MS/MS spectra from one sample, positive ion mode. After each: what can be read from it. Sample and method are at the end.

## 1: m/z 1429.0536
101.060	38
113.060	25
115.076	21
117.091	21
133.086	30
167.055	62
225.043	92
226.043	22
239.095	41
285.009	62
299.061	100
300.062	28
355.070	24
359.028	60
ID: Likely siloxane background ion. Estimated probability 0.95. Observed at 3848 s.

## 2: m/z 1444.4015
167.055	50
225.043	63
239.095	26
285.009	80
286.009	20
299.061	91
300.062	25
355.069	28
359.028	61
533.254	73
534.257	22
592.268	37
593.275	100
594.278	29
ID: Likely siloxane background ion. Estimated probability 0.95. Observed at 3861 s.

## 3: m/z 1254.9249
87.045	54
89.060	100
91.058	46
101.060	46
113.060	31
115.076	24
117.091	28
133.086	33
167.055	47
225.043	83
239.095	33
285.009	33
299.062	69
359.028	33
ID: Best ion formula, uncertain: C63H132NO22+. The call may need more than this one scan. Estimated probability 0.50. Observed at 3849 s.
Fragment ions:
  87.045: C4H7O2+
  89.060: C4H9O2+
  101.060: C5H9O2+
  113.060: C6H9O2+
  115.076: C6H11O2+
  117.091: C6H13O2+
  167.055: C5H11O6+
  285.009: C7H9O12+

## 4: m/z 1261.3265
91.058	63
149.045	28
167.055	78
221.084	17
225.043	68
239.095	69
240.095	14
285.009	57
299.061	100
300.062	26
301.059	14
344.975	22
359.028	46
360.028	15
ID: Likely siloxane background ion. Estimated probability 0.95. Observed at 3844 s.

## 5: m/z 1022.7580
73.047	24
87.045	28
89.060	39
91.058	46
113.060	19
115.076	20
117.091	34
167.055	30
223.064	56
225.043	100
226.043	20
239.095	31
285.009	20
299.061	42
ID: Likely siloxane background ion. Estimated probability 0.95. Observed at 3859 s.

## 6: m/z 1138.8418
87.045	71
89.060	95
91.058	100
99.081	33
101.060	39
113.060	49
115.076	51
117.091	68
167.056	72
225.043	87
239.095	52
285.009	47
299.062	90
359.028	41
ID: Best ion formula, uncertain: C57H120NO20+. The call may need more than this one scan. Estimated probability 0.55. Observed at 3874 s.
Fragment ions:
  87.045: C4H7O2+
  89.060: C4H9O2+
  99.081: C6H11O+
  101.060: C5H9O2+
  113.060: C6H9O2+
  115.076: C6H11O2+
  117.091: C6H13O2+
  167.056: C5H11O6+
  285.009: C7H9O12+

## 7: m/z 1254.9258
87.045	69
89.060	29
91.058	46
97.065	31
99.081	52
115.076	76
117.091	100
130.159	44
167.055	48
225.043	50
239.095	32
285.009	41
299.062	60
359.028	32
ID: Likely siloxane background ion. A better scan would help confirm this. Estimated probability 0.93. Observed at 3893 s.

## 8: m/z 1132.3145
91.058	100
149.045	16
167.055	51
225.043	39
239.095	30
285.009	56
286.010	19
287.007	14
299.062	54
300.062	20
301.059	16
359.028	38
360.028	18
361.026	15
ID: Not annotated. Observed at 3900 s.

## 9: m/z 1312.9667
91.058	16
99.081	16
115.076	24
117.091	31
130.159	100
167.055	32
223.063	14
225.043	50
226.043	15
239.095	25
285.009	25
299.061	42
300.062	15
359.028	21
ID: Low-mass fragments fit 130.159 C8H20N+. Observed at 3887 s.

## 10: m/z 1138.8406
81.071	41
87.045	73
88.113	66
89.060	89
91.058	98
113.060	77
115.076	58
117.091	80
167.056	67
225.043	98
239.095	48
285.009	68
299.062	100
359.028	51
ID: Best ion formula, uncertain: C57H120NO20+. The call may need more than this one scan. Estimated probability 0.58. Observed at 3886 s.
Fragment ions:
  81.071: C6H9+
  87.045: C4H7O2+
  89.060: C4H9O2+
  113.060: C6H9O2+
  115.076: C6H11O2+
  117.091: C6H13O2+
  167.056: C5H11O6+
  285.009: C7H9O12+

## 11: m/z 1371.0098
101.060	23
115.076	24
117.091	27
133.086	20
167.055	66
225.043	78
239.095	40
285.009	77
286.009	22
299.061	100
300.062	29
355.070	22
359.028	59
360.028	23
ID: Likely siloxane background ion. Estimated probability 0.95. Observed at 3869 s.

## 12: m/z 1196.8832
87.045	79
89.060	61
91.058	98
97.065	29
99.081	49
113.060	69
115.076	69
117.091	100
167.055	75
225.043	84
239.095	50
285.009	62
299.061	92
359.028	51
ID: Likely siloxane background ion. A better scan would help confirm this. Estimated probability 0.93. Observed at 3892 s.

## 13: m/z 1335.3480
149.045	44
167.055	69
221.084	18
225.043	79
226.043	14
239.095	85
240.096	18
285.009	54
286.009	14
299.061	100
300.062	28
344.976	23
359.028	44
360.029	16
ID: Likely siloxane background ion. Estimated probability 0.95. Observed at 3900 s.

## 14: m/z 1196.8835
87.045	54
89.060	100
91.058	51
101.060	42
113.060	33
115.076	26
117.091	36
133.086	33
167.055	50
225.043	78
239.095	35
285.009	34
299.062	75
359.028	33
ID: Best ion formula, uncertain: C60H126NO21+. The call may need more than this one scan. Estimated probability 0.55. Observed at 3851 s.
Fragment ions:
  87.045: C4H7O2+
  89.060: C4H9O2+
  101.060: C5H9O2+
  113.060: C6H9O2+
  115.076: C6H11O2+
  117.091: C6H13O2+
  167.055: C5H11O6+
  285.009: C7H9O12+

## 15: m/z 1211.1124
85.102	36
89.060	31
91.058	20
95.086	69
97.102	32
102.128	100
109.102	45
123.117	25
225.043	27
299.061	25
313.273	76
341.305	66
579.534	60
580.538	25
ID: Likely the lipid MG 34:1;O (C37H72O5, [2M+NH4]+). This ion alone may not settle the call. Estimated probability 0.71. Observed at 3869 s.
Fragment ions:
  85.102: C6H13+
  95.086: C7H11+
  97.102: C7H13+
  102.128: C6H16N+
  109.102: C8H13+
  123.117: C9H15+
  313.273: C19H37O3+
  341.305: C21H41O3+

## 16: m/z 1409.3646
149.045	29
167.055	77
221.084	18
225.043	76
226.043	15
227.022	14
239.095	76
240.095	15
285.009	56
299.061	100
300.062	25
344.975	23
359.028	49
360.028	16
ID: Likely siloxane background ion. Estimated probability 0.95. Observed at 3885 s.

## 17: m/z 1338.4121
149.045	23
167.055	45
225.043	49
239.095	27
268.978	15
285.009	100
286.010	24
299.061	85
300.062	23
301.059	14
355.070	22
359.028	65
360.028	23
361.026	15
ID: Likely siloxane background ion. Estimated probability 0.95. Observed at 3848 s.

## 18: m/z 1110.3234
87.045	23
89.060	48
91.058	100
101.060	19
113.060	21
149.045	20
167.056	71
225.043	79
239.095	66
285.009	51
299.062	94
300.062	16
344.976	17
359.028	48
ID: Likely siloxane background ion. Estimated probability 0.95. Observed at 3857 s.

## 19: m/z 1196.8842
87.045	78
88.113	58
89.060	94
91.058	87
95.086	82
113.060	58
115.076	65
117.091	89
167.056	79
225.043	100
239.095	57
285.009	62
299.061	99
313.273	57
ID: Best ion formula, uncertain: C60H126NO21+. The call may need more than this one scan. Estimated probability 0.54. Observed at 3880 s.
Fragment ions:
  87.045: C4H7O2+
  89.060: C4H9O2+
  95.086: C7H11+
  113.060: C6H9O2+
  115.076: C6H11O2+
  117.091: C6H13O2+
  167.056: C5H11O6+
  285.009: C7H9O12+
  313.273: C19H37O3+

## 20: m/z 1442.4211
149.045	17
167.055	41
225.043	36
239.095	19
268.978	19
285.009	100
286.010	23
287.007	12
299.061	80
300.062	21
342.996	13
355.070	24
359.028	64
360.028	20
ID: Likely siloxane background ion. Estimated probability 0.95. Observed at 3886 s.

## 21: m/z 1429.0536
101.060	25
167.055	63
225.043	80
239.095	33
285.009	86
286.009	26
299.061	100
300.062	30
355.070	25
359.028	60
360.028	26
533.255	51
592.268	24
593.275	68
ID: Likely siloxane background ion. Estimated probability 0.95. Observed at 3859 s.

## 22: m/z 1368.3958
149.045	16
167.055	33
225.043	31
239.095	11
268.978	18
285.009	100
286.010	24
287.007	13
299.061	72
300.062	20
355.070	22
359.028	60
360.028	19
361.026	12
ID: Likely siloxane background ion. Estimated probability 0.95. Observed at 3873 s.

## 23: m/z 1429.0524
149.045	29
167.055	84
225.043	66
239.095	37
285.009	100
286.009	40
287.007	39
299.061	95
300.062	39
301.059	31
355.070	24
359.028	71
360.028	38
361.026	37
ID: Likely siloxane background ion. Estimated probability 0.95. Observed at 3882 s.

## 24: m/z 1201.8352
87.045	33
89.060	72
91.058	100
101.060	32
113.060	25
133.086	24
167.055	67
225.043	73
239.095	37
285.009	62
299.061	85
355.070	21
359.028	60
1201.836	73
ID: Likely siloxane background ion. Estimated probability 0.95. Observed at 3849 s.

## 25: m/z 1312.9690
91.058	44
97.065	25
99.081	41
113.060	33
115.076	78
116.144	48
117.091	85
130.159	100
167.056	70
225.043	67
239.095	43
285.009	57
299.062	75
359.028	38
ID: Likely siloxane background ion. A better scan would help confirm this. Estimated probability 0.93. Observed at 3900 s.

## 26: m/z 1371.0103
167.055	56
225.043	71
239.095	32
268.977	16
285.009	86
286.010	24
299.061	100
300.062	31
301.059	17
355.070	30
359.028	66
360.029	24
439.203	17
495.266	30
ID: Likely siloxane background ion. Estimated probability 0.95. Observed at 3841 s.

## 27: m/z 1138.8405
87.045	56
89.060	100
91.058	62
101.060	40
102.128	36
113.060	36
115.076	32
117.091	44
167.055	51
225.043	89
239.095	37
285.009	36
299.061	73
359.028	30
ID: Best ion formula, uncertain: C57H120NO20+. The call may need more than this one scan. Estimated probability 0.60. Observed at 3863 s.
Fragment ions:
  87.045: C4H7O2+
  89.060: C4H9O2+
  101.060: C5H9O2+
  113.060: C6H9O2+
  115.076: C6H11O2+
  117.091: C6H13O2+
  167.055: C5H11O6+
  285.009: C7H9O12+

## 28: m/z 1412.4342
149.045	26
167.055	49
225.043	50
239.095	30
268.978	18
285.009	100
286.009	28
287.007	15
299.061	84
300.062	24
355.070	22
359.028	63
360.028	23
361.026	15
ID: Likely siloxane background ion. Estimated probability 0.95. Observed at 3864 s.

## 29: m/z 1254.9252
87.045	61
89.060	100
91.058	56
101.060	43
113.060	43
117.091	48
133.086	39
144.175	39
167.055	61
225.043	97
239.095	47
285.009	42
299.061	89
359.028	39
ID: Likely siloxane background ion. A better scan would help confirm this. Estimated probability 0.93. Observed at 3871 s.

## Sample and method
Organism or sample type: Theonella swinhoei
Acquired on: Q Exactive
Sample: strain: yellow chemotype
Project: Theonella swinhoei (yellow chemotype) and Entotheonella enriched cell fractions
